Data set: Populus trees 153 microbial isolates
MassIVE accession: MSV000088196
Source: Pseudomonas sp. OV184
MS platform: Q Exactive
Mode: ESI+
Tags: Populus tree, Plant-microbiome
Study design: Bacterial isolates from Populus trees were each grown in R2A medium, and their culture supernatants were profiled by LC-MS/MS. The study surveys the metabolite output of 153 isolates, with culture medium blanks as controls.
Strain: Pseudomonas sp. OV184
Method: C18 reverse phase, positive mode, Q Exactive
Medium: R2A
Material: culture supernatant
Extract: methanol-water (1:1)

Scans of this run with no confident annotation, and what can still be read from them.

spec = Spectrum(spectrum=1, charge="1+", rt_s=193, pepmass=768.3069, mass_to_charge=[120.081,143.081,171.076,245.096,290.150,302.117,318.145,320.128,421.191,449.186], y=[22,16,62,12,25,32,70,100,58,11], annotation=["","C6H11N2O2+","C7H11N2O3+","","C15H20N3O3+","","","","",""])
Assignment: Likely formula C33H49N7O10S2 ([M+H]+, ion C33H50N7O10S2+).
Candidates for C33H49N7O10S2 [M+H]+, with the chance of each: CSCCC(N)C(=O)N1CC(O)CC1C(=O)NCC(=O)NC(Cc1ccccc1)C(=O)N1CC(O)CC1C(=O)NCC(=O)NC(CCSC)C(=O)O (in silico): 0.13 | something else: 0.87

spec = Spectrum(spectrum=2, charge="1+", rt_s=215, pepmass=518.2765, mass_to_charge=[183.149,199.123,211.123,228.150,239.118,263.139,279.134,308.176,353.198,482.309], y=[37,56,73,39,54,87,27,39,100,56], annotation=["C10H19N2O+","C13H15N2+","C14H15N2+","C14H18N3+","C15H15N2O+","C14H19N2O3+","C14H19N2O4+","C19H22N3O+","C20H25N4O2+",""])
Assignment: Ion formula probably C29H36N5O4+.

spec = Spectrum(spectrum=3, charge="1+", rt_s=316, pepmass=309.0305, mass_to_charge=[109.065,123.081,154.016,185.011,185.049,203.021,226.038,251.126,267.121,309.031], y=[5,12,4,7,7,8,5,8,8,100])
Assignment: Ion formula C14H10N2NaO3S+; adduct and structure open. Another ion of the same compound would help confirm this.

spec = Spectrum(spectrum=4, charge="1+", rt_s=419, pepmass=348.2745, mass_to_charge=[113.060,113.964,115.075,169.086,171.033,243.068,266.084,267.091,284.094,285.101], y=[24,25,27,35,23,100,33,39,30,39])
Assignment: Small ions: 115.075 C6H11O2+, 113.060 C6H9O2+.

spec = Spectrum(spectrum=5, charge="1+", rt_s=434, pepmass=522.3634, mass_to_charge=[111.081,113.060,123.081,125.096,135.117,143.107,153.128,171.138,351.139,352.143], y=[10,9,16,35,13,40,55,62,100,41], annotation=["C7H11O+","C6H9O2+","C8H11O+","C8H13O+","C10H15+","C8H15O2+","C10H17O+","C10H19O2+","",""])
Assignment: Ion formula probably C26H52NO9+.

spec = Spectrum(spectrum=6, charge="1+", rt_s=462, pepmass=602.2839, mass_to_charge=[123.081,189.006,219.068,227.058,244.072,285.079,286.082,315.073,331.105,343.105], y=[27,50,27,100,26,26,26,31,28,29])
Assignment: Small ions: 123.081 C8H11O+.

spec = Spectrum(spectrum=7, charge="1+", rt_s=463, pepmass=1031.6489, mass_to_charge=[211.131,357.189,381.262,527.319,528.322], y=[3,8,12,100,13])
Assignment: Ion formula C52H96NaO18+; adduct and structure open. Some main peaks are unassigned, so the spectrum may be mixed.

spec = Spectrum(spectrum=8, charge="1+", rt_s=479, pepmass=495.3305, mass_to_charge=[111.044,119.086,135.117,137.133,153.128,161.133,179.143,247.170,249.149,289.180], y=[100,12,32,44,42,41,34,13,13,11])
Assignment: Formula candidates: C28H47O7+ 0.39. Small ions: 161.133 C12H17+, 153.128 C10H17O+, 137.133 C10H17+, 135.117 C10H15+, 119.086 C9H11+, 111.044 C6H7O2+.
